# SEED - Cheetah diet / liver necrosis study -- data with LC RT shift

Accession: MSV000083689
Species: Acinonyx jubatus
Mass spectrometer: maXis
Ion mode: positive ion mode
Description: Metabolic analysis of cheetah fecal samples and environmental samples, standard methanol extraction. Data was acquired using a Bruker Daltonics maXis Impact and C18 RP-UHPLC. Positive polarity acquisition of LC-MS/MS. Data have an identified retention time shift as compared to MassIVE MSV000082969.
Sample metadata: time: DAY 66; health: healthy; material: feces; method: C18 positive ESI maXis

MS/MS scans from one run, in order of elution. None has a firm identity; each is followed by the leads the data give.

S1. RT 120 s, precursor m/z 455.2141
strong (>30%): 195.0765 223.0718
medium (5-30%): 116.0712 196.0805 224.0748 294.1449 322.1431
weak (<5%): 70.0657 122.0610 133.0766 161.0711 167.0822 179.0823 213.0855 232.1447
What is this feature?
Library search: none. Candidate ion formulas, none certain: C20H31N4O8+ 0.16. Fragments with one fitting formula: 116.0712 C5H10NO2+.

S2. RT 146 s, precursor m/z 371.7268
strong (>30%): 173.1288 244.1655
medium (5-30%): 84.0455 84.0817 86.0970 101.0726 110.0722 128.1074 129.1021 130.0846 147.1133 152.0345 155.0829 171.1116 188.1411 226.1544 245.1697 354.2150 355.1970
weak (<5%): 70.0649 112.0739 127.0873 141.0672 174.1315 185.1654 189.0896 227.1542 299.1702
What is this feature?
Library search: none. Formula: undetermined. Fragments with one fitting formula: 147.1133 C6H15N2O2+, 128.1074 C7H14NO+, 86.0970 C5H12N+.

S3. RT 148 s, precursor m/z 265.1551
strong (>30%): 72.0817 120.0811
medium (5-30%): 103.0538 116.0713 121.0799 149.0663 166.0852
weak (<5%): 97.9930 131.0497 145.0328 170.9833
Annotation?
Ion C14H21N2O3+, likely [M+H]+ of C14H20N2O3; structure open.
Ranked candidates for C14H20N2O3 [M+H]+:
Valylphenylalanine, CC(C)C(N)C(=O)NC(Cc1ccccc1)C(=O)O: 0.10
not listed: 0.90
Peaks:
131.0497 = C9H7O+
120.0811 = C8H10N+
116.0713 = C5H10NO2+
103.0538 = C8H7+
72.0817 = C4H10N+

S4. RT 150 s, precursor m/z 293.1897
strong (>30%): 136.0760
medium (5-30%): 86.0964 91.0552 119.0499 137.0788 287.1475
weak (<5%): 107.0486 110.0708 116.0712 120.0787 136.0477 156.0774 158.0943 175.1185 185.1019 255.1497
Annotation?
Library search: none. Formula: undetermined. Fragments with one fitting formula: 86.0964 C5H12N+.

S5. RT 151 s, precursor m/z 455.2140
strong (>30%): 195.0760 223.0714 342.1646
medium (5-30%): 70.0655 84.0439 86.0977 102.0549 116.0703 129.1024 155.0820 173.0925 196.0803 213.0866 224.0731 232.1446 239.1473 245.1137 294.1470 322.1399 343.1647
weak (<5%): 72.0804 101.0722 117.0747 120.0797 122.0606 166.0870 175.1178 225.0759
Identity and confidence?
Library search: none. Formula: undetermined. Fragments with one fitting formula: 173.0925 C7H13N2O3+, 155.0820 C7H11N2O2+, 129.1024 C6H13N2O+, 116.0703 C5H10NO2+, 102.0549 C4H8NO2+, 70.0655 C4H8N+.

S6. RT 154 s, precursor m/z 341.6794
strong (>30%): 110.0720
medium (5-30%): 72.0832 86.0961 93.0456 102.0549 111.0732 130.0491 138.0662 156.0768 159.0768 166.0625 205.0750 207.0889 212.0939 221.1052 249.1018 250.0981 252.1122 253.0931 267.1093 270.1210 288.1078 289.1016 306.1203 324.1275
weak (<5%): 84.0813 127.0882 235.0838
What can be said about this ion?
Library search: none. Formula: undetermined. Fragments with one fitting formula: 138.0662 C6H8N3O+, 102.0549 C4H8NO2+, 86.0961 C5H12N+. Possible markers: 86.0961 (leucine or isoleucine immonium).

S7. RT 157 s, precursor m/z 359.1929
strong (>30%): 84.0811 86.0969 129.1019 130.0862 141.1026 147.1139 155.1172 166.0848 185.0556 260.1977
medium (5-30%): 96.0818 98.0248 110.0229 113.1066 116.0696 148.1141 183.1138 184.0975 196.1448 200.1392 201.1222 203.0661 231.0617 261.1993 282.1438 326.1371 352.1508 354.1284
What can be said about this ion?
Ion C15H27N4O6+, likely [M+H]+ of C15H26N4O6; structure open. This scan alone may not settle the call.
Peaks:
260.1977 = C12H26N3O3+ loss of C3HNO3
231.0617 = C8H11N2O6+
203.0661 = C7H11N2O5+
200.1392 = C9H18N3O2+
196.1448 = C10H18N3O+
185.0556 = C7H9N2O4+
184.0975 = C9H14NO3+
183.1138 = C9H15N2O2+
155.1172 = C8H15N2O+
147.1139 = C6H15N2O2+
141.1026 = C7H13N2O+
130.0862 = C6H12NO2+
129.1019 = C6H13N2O+
113.1066 = C6H13N2+
96.0818 = C6H10N+
86.0969 = C5H12N+
84.0811 = C5H10N+

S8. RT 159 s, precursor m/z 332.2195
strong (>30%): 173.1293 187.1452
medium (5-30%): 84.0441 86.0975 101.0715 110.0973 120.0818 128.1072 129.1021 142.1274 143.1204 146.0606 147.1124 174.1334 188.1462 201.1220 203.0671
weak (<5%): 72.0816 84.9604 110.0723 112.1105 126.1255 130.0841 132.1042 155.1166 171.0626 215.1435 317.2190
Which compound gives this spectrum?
Ion C15H30N3O5+, likely [M+H]+ of C15H29N3O5; structure open.
Ranked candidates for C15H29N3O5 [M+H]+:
Thr-Val-Ile, CCC(C)C(NC(=O)C(NC(=O)C(N)C(C)O)C(C)C)C(=O)O: 0.19
Thr-Val-Leu, CC(C)CC(NC(=O)C(NC(=O)C(N)C(C)O)C(C)C)C(=O)O: 0.17
not listed: 0.64
Peaks:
203.0671 = C7H11N2O5+
187.1452 = C9H19N2O2+
173.1293 = C8H17N2O2+
147.1124 = C6H15N2O2+
146.0606 = C9H8NO+
129.1021 = C6H13N2O+
128.1072 = C7H14NO+
120.0818 = C8H10N+
110.0973 = C7H12N+
110.0723 = C5H8N3+
101.0715 = C4H9N2O+
86.0975 = C5H12N+
84.0441 = C4H6NO+
72.0816 = C4H10N+
